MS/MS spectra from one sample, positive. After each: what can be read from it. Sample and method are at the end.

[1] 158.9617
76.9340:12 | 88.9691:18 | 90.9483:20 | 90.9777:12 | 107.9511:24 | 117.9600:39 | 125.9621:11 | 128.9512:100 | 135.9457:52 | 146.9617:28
Likely inorganic or metal-containing ion. Estimated probability 0.80. Retention time: 5.5 min.

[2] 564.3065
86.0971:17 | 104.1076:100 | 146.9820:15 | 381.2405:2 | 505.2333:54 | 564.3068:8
A weak lead: LPC 20:5, C28H48NO7P, [M+Na]+. Estimated probability 0.51. Retention time: 5.2 min.
Fragment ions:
- 86.0971: C5H12N+
- 104.1076: C5H14NO+
- 146.9820: C2H5NaO4P+
- 564.3068: C28H48NNaO7P+ precursor

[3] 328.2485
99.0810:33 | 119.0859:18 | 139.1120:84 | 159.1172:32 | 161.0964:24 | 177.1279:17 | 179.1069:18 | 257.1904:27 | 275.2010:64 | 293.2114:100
Ion C18H34NO4+, likely [M+NH4]+ of C18H30O4; structure open. Estimated probability 0.94. Retention time: 5.4 min.
Fragment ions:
- 99.0810: C6H11O+
- 119.0859: C9H11+
- 139.1120: C9H15O+ (C9H19NO3 lost)
- 159.1172: C12H15+ (C6H19NO4 lost)
- 161.0964: C11H13O+ (C7H21NO3 lost)
- 177.1279: C12H17O+ (C6H17NO3 lost)
- 179.1069: C11H15O2+ (C7H19NO2 lost)
- 257.1904: C18H25O+ (H9NO3 lost)

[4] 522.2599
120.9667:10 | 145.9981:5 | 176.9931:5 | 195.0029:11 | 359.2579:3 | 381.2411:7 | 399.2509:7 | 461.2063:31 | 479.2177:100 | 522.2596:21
Ion formula C25H42NNaO7P+; adduct and structure open. Retention time: 5.2 min.

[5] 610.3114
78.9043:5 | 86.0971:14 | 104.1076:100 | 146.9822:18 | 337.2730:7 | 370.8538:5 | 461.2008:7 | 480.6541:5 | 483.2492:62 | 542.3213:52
Fragments with one fitting formula: 104.1076 C5H14NO+, 86.0971 C5H12N+. Often a marker: 104.1076 (choline); isomers are possible. No formula scored well. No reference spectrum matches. Retention time: 5.5 min.

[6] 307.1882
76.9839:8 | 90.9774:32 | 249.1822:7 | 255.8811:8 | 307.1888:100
Ion formula C16H28NaO4+; adduct and structure open. This ion alone may not settle the call. Retention time: 5.3 min.

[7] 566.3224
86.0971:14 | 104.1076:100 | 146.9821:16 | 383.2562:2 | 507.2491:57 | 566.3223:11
A weak lead: LPC 20:4, C28H50NO7P, [M+Na]+. Estimated probability 0.54. Retention time: 5.5 min.
Fragment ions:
- 86.0971: C5H12N+
- 104.1076: C5H14NO+
- 146.9821: C2H5NaO4P+
- 566.3223: C28H50NNaO7P+ precursor

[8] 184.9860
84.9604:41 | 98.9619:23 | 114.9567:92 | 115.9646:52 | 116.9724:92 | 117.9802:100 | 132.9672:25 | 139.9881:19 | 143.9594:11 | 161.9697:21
Likely inorganic or metal-containing ion. Estimated probability 0.80. Retention time: 5.2 min.

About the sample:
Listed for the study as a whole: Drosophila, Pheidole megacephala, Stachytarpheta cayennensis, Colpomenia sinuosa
Acquired on: Q Exactive
Sample: method: C18 reverse phase, positive mode, Q Exactive; latitude and longitude as deposited: 21.63 N, 158.05 W; extract: methanol-water (4:1); material: insect
Project: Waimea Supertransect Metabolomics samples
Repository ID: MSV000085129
